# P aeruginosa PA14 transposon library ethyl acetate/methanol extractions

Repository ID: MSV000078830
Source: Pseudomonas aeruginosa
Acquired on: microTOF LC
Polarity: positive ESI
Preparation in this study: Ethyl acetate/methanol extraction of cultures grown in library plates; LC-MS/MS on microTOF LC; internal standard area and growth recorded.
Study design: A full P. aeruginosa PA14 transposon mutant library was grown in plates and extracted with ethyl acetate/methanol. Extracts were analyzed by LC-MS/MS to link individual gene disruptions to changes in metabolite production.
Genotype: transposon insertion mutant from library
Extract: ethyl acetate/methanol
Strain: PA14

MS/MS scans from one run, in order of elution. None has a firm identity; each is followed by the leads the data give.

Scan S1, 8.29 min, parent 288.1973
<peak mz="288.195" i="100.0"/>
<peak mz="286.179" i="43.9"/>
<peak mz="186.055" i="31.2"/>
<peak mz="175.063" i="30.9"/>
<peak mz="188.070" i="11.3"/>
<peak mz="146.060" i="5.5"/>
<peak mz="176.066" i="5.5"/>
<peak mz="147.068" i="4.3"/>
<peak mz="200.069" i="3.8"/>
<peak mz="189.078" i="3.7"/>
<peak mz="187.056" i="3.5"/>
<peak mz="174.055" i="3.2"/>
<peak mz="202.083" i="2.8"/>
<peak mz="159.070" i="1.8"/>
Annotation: Likely calcium adduct ion: CaC17H30N+. Confidence 0.56.

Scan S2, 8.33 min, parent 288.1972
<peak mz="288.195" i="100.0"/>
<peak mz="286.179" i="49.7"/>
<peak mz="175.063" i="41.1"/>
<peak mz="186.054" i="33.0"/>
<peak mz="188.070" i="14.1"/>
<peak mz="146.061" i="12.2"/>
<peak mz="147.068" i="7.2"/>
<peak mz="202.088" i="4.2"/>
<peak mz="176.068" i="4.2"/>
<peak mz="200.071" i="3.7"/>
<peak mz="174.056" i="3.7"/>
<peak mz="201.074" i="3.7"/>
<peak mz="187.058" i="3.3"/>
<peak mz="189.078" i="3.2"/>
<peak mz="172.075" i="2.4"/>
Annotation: Likely calcium adduct ion: CaC17H30N+. Confidence 0.56.

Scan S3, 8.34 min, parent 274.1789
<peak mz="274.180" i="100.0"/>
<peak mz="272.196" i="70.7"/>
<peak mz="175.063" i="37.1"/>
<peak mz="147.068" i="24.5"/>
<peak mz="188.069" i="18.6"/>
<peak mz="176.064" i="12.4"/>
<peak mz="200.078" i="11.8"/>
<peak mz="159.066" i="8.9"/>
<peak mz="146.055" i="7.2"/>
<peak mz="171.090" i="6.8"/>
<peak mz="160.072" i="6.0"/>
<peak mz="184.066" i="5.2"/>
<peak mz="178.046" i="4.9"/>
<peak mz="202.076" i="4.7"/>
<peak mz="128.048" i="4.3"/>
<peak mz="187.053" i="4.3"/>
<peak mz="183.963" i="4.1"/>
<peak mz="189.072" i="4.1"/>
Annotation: Tentative composition C17H24NO2+. This scan alone may not settle the call.

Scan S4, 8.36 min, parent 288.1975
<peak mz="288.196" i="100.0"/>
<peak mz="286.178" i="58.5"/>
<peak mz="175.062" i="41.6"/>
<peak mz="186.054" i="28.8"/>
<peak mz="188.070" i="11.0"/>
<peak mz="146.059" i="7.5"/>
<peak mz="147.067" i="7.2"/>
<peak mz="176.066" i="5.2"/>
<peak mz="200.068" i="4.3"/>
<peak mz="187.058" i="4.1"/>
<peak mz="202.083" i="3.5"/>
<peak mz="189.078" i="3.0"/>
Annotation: Likely calcium adduct ion: CaC17H30N+. Confidence 0.56.

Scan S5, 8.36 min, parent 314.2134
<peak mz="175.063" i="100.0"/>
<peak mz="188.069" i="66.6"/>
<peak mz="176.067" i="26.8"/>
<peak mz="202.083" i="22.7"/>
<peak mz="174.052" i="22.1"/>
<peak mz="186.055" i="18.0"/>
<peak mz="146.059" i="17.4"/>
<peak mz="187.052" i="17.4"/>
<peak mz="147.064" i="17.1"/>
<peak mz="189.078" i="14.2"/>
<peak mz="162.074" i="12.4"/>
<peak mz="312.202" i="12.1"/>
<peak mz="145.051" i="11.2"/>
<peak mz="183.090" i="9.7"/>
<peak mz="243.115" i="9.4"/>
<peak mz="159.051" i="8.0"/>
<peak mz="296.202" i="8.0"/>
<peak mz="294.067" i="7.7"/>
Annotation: Reads as metal adduct ion. Confidence 0.77.

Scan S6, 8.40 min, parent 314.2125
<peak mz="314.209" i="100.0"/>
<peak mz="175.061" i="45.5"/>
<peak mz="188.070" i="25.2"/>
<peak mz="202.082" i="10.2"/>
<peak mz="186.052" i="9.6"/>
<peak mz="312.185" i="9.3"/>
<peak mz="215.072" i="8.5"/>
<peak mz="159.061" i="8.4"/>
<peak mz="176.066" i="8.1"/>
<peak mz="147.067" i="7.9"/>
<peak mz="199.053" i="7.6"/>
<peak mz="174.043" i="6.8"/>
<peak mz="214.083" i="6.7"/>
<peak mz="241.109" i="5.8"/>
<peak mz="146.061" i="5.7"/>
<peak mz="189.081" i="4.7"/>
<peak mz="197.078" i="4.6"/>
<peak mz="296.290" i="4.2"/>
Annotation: Likely formula C20H27NO2 ([M+H]+, ion C20H28NO2+). Confidence 0.82.
Ranked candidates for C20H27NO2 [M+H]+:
14% 1-methoxy-3-methyl-2-[(E)-non-2-enyl]quinolin-4-one, CCCCCCC=CCc1c(C)c(=O)c2ccccc2n1OC
12% 1-hydroxy-2-[(Z)-undec-4-enyl]quinolin-4-one, CCCCCCC=CCCCc1cc(=O)c2ccccc2n1O
74% other
Peaks:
146.061 = C9H8NO+ (C11H20O lost)
188.070 = C11H10NO2+ (C9H18 lost)
314.209 = C20H28NO2+ precursor

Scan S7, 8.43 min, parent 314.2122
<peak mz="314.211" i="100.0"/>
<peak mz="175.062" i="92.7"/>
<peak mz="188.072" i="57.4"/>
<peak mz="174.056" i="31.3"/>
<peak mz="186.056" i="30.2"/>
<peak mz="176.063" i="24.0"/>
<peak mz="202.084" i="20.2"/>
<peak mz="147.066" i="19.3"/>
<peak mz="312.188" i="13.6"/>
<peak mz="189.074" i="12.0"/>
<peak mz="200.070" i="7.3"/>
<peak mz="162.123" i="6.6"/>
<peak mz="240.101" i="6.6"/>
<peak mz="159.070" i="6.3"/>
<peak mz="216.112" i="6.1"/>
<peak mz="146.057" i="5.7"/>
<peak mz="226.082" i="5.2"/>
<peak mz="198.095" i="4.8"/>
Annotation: Reads as metal adduct ion. Confidence 0.77.

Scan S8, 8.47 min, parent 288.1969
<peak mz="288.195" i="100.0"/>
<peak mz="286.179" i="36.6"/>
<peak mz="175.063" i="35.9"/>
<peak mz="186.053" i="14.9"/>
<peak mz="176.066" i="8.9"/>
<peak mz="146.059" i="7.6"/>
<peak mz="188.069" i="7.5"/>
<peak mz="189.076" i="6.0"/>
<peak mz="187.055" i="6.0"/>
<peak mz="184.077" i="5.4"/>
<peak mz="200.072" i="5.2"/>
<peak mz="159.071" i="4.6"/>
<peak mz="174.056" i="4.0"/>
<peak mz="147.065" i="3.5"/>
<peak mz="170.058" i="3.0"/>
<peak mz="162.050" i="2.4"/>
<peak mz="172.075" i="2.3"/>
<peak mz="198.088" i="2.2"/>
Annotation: Composition C18H26NO2+; not identified further.
